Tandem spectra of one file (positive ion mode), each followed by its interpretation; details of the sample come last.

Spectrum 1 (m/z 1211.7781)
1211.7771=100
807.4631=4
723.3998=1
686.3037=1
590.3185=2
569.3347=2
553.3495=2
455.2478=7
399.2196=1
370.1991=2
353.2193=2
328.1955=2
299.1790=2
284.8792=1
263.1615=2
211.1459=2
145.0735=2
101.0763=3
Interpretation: Best ion formula, uncertain: C59H104N12NaO13+. This ion alone may not settle the call. Estimated probability 0.69. It comes off at 382 s.

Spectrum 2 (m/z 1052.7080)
935.5978=17 <C45H79N10O11+ loss of C6H15NO>
823.5117=11
822.5034=16
766.4883=21
765.4885=36
681.4449=21
680.4338=49
582.3699=15
581.3661=42
540.3184=10
524.3395=16
468.3250=34
467.3204=100
384.2242=10
383.2687=13
382.2713=70
354.2751=12
283.2018=12
Interpretation: Tentatively CCCCCCCC(=O)NC(C)(CC)C(=O)NCC(=O)NC(C(=O)NC(C)(C)C(=O)NCC(=O)NCC(=O)NC(C(=O)NC(C)(C)C(=O)NCC(=O)NC(C(=O)NC(CO)CC(C)C)C(C)CC)C(C)C)C(C)C or a related isomer (C51H93N11O12, [M+H]+). Likely class: Polypeptides. Estimated probability 0.52. It comes off at 383 s.
Possible structures for C51H93N11O12 [M+H]+ (probability): CCCCCCCC(=O)NC(C)(CC)C(=O)NCC(=O)NC(C(=O)NC(C)(C)C(=O)NCC(=O)NCC(=O)NC(C(=O)NC(C)(C)C(=O)NCC(=O)NC(C(=O)NC(CO)CC(C)C)C(C)CC)C(C)C)C(C)C, p=31%; Hypocrin NPDG G, CCCCCCCC(=O)NC(C)(C)C(=O)NCC(=O)NC(CC(C)C)C(=O)NC(C)(C)C(=O)NCC(=O)NCC(=O)NC(C(=O)NC(C)(C)C(=O)NCC(=O)NC(C(=O)NC(CO)CC(C)C)C(C)CC)C(C)C, p=4%; none of these, p=65%

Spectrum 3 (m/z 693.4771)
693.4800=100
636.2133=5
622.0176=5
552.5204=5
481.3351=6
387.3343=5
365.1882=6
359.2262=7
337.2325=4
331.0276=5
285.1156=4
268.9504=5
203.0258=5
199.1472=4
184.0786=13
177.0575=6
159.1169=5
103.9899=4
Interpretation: Best ion formula, uncertain: C34H70NaO12+. This ion alone may not settle the call. It comes off at 386 s.

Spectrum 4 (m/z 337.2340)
335.2055=2
319.2280=3
297.2610=4
296.2570=26
296.2193=2
279.2538=2
278.2444=6
262.2257=4
261.2192=5 <C16H30NaO+ loss of C2H4O3>
229.0724=2
208.1031=11
207.1002=100 <C10H16NaO3+ loss of C8H18O>
135.1208=2
127.0112=2
109.1100=3
Interpretation: Best ion formula, uncertain: C18H34NaO4+. This scan alone may not settle the call. Estimated probability 0.83. It comes off at 389 s.

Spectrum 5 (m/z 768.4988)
768.4965=41 <C36H66N9O9+ precursor>
651.3792=7
524.3205=9
523.3256=22
396.2744=10
395.2651=39
374.2416=6
367.2727=8
357.2175=13
356.2311=12
339.2043=13
283.1864=21
282.1822=100 <C14H24N3O3+>
257.1243=9
199.1445=10 <C10H19N2O2+>
197.1296=49 <C10H17N2O2+>
184.0748=14
169.1356=15
Interpretation: Best ion formula, uncertain: C36H66N9O9+. Estimated probability 0.55. It comes off at 393 s.

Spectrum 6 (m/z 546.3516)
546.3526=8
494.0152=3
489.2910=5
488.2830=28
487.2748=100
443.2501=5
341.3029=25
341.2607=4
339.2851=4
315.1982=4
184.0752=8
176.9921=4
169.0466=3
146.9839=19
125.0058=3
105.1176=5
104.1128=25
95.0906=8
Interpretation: The ion is C26H54NNaO7P+. This scan alone may not settle the call. It comes off at 395 s.

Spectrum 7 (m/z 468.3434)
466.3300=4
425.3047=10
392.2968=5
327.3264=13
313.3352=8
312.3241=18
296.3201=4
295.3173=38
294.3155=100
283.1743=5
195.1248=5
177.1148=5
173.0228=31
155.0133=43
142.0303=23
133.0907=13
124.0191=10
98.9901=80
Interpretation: Probably LPE O-18:0, C23H50NO6P, as [M+H]+. It comes off at 400 s.

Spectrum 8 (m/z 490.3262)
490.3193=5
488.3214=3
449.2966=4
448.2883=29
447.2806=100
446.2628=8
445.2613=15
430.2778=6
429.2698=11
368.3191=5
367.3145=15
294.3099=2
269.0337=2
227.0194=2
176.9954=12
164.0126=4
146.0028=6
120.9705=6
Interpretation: The ion is C23H50NNaO6P+. This scan alone may not settle the call. It comes off at 401 s.

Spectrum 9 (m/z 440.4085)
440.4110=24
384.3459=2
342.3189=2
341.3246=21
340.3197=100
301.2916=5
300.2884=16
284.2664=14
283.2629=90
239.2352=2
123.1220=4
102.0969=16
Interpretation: The ion is C27H54NO3+. This scan alone may not settle the call. It comes off at 404 s.

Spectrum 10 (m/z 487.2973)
431.2307=5
393.1770=3
376.1739=21
375.1714=100 <C21H28O4P+ loss of C8H16>
320.1140=20
319.1087=100
264.0500=10
263.0475=70 <C13H12O4P+>
Interpretation: [M+H]+ of C29H43O4P; best candidate, uncertain: CC(C)(C)c1cc2c(c(C(C)(C)C)c1)OP(=O)(O)Oc1c(cc(C(C)(C)C)cc1C(C)(C)C)C2. This scan alone may not settle the call. Estimated probability 0.51. It comes off at 407 s.
Possible structures for C29H43O4P [M+H]+ (probability): CC(C)(C)c1cc2c(c(C(C)(C)C)c1)OP(=O)(O)Oc1c(cc(C(C)(C)C)cc1C(C)(C)C)C2, p=51%; none of these, p=49%

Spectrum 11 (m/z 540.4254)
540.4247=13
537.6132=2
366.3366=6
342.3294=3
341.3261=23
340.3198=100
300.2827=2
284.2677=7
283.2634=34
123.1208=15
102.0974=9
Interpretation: Best ion formula, uncertain: C31H58NO6+. This scan alone may not settle the call. It comes off at 410 s.

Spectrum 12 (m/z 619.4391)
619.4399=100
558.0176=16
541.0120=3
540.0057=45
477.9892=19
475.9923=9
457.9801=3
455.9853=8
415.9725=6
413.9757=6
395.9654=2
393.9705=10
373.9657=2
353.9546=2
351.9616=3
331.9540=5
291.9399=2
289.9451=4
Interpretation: Best ion formula, uncertain: C31H64NaO10+. This ion alone may not settle the call. It comes off at 418 s.

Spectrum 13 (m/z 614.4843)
415.2533=34 <C18H39O10+ loss of C13H29N>
371.2289=6 <C16H35O9+>
368.2527=8
356.2247=5
356.1949=6
340.2613=5
327.1946=4
283.1771=5 <C12H27O7+>
271.1586=5
270.1843=6
269.1848=23
221.1410=9 <C10H21O5+>
214.1220=5
212.1630=22
195.1257=5
178.1149=11
177.1131=36 <C8H17O4+>
133.0891=100
Interpretation: Best ion formula, uncertain: C31H68NO10+. Estimated probability 0.75. It comes off at 418 s.

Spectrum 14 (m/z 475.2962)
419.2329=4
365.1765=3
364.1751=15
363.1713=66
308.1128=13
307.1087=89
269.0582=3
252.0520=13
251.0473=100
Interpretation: The ion is C28H44O4P+. This scan alone may not settle the call. It comes off at 421 s.

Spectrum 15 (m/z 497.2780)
497.2783=100 <C24H41N4O5S+ precursor>
494.5799=3
454.3383=3
442.2159=19
441.2162=51 <C20H33N4O5S+ loss of C4H8>
433.2925=3
411.2503=3
385.1497=4
344.1423=3
309.1388=4 <C14H21N4O2S+ loss of C10H20O3>
252.0508=3
163.1501=3 <C12H19+>
157.1011=4 <C12H13+>
121.0903=3
Interpretation: Best ion formula, uncertain: C24H41N4O5S+. This scan alone may not settle the call. Estimated probability 0.69. It comes off at 423 s.
Possible structures for C24H40N4O5S [M+H]+ (probability): Cc1c(C)c(S(=O)(=O)NC(N)=NCCCC(N)C(=O)OC(C)(C)C)c(C)c2c1OC(C)(C)CC2, p=24%; Cc1c(C)c(S(=O)(=O)NC(N)=NCCCCNC(=O)OC(C)(C)C)c(C)c2c1OC(C)(C)CC2, p=15%; none of these, p=61%

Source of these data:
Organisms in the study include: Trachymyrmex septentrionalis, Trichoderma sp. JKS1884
Instrument: maXis
Sample: material: ants; extract: dichloromethane:methanol 2:1; treatment: PBS control; time: day 2
Title: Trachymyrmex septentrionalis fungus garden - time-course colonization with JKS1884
